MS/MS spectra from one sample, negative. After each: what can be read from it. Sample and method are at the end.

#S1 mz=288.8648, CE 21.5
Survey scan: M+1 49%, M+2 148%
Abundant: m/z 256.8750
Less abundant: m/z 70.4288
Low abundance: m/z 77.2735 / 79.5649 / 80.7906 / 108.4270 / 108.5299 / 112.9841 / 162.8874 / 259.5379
Likely inorganic or metal-containing ion. A better scan would help confirm this. Estimated probability 0.78. Eluted at 27.0 min.

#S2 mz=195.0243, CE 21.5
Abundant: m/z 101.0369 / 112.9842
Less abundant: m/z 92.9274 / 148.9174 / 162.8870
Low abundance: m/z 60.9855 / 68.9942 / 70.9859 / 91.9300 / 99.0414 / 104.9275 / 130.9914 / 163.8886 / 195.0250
Likely inorganic or metal-containing ion. Estimated probability 0.80. The spectrum may be mixed. Eluted at 27.0 min.

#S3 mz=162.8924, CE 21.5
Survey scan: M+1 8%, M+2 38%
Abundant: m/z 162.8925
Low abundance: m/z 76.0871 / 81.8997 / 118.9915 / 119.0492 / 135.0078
Likely inorganic or metal-containing ion. A better scan would help confirm this. Estimated probability 0.78. Eluted at 27.0 min.

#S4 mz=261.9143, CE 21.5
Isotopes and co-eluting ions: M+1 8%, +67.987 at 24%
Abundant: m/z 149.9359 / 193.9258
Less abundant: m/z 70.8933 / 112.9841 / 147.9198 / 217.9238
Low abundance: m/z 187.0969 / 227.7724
Likely inorganic or metal-containing ion. Estimated probability 0.80. Eluted at 27.0 min.

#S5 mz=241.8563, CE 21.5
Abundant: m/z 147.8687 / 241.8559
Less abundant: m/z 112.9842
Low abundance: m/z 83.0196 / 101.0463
Likely inorganic or metal-containing ion. A better scan would help confirm this. Estimated probability 0.78. Eluted at 27.0 min.

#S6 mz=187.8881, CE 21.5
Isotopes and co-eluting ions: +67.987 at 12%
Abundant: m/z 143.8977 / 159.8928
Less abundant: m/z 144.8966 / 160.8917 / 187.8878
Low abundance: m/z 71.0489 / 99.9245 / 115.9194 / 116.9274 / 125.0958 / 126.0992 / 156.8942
Likely inorganic or metal-containing ion. Estimated probability 0.80. Eluted at 27.0 min.

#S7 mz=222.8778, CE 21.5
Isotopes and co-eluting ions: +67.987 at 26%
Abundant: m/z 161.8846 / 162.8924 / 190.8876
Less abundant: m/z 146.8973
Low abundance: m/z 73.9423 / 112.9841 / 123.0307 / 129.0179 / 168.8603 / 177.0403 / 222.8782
Likely inorganic or metal-containing ion. Estimated probability 0.80. Eluted at 27.0 min.

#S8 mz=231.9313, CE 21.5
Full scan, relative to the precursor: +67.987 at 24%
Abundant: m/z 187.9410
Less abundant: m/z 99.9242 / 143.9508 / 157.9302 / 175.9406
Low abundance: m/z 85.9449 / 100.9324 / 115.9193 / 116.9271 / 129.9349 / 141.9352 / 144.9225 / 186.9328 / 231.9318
Likely inorganic or metal-containing ion. Estimated probability 0.80. Eluted at 27.0 min.

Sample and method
Organism: Solanum lycopersicum
Instrument: Thermo Q Exactive Plus Orbitrap
Treatment: hypoxia (48 h waterlogging)
Strain: Moneymaker
Material: roots
Method: C30 reversed phase, negative mode
Extract: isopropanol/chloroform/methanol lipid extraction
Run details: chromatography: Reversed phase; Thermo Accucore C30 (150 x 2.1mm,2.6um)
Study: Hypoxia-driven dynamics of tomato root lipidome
